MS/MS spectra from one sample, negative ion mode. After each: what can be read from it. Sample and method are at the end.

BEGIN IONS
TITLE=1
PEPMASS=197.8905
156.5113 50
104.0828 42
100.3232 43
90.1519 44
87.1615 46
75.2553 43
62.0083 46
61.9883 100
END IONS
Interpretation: Reads as inorganic or metal-containing ion. This scan alone may not settle the call. (p = 0.78). It comes off at 22.9 min. CE 53.

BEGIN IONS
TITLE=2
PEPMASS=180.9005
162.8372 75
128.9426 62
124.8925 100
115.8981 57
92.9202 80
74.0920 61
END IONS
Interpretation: Reads as inorganic or metal-containing ion. (p = 0.65) The spectrum may be mixed. It comes off at 22.9 min. CE 53.

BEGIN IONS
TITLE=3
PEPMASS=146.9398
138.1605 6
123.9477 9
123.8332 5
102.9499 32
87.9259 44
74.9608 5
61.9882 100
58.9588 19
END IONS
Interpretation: Reads as inorganic or metal-containing ion. (p = 0.80). It comes off at 22.9 min. CE 53.

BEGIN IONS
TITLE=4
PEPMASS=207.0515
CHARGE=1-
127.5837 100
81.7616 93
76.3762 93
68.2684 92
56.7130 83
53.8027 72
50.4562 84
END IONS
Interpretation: Tentative composition C8H7N4O3-. This ion alone may not settle the call. Some main peaks are unassigned, so the spectrum may be mixed. It comes off at 22.9 min. CE 53.

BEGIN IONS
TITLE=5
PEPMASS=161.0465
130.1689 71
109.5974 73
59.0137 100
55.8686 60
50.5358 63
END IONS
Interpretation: Tentative composition C7H5N4O-. This scan alone may not settle the call. The spectrum may be mixed. It comes off at 22.9 min. CE 53.

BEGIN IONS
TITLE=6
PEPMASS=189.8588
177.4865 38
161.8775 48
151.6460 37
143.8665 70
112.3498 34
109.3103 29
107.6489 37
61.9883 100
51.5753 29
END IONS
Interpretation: Reads as inorganic or metal-containing ion. This scan alone may not settle the call. (p = 0.78). It comes off at 23.0 min. CE 53.

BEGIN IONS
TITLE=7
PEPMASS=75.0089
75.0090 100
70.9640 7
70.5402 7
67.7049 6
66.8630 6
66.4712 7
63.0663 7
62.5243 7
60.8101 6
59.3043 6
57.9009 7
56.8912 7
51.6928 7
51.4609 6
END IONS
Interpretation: Reads as inorganic or metal-containing ion. (p = 0.65). It comes off at 23.0 min. CE 53.

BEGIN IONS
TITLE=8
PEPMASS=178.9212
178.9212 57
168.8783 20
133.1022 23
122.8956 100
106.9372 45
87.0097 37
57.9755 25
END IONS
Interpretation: Reads as inorganic or metal-containing ion. (p = 0.80). It comes off at 23.0 min. CE 53.

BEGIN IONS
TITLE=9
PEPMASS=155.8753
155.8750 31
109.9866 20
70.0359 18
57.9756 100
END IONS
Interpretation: Reads as inorganic or metal-containing ion. (p = 0.80). It comes off at 23.0 min. CE 53.

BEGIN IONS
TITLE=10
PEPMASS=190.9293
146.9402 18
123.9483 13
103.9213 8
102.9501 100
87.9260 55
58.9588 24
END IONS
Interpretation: Reads as inorganic or metal-containing ion. (p = 0.80). It comes off at 23.1 min. CE 53.

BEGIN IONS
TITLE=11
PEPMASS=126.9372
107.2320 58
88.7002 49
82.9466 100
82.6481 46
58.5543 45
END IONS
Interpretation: Reads as inorganic or metal-containing ion. This scan alone may not settle the call. (p = 0.78). It comes off at 23.1 min. CE 53.

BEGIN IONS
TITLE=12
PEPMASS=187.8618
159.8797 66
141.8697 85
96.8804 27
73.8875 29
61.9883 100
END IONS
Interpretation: Reads as inorganic or metal-containing ion. (p = 0.65). It comes off at 23.1 min. CE 53.

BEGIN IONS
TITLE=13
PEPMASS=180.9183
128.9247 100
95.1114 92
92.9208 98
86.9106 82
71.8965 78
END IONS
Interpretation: Reads as inorganic or metal-containing ion. (p = 0.65) The spectrum may be mixed. It comes off at 23.1 min. CE 53.

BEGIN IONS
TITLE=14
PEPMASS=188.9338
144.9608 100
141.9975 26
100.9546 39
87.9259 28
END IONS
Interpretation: Reads as inorganic or metal-containing ion. This scan alone may not settle the call. (p = 0.78) The spectrum may be mixed. It comes off at 23.1 min. CE 53.

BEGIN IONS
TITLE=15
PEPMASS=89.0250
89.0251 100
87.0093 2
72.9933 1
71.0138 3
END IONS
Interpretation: Likely formula C3H6O3 ([M-H]-, ion C3H5O3-). (p = 0.84). It comes off at 23.2 min. CE 53.
Assigned peaks: 71.0138 = C3H3O2- (loss of H2O); 72.9933 = C2HO3- (loss of CH4); 89.0251 = C3H5O3- (precursor)
Candidates for C3H6O3 [M-H]-, with the chance of each: 0.17 Lactic acid, CC(O)C(=O)O; 0.08 1,1-dihydroxypropan-2-one, CC(=O)C(O)O; 0.06 Dihydroxyacetone, O=C(CO)CO; 0.05 prop-2-ene-1,1,2-triol, C=C(O)C(O)O; 0.04 3,3-dihydroxypropanal, O=CCC(O)O; 0.60 something else

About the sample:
Species: Rattus norvegicus
Mass spectrometer: Thermo Q Exactive Orbitrap
Treatment: fluoxetine
Health: control (group housed)
Material: serum
Dose: 15 mg/kg/day
Time: 3 weeks treatment
This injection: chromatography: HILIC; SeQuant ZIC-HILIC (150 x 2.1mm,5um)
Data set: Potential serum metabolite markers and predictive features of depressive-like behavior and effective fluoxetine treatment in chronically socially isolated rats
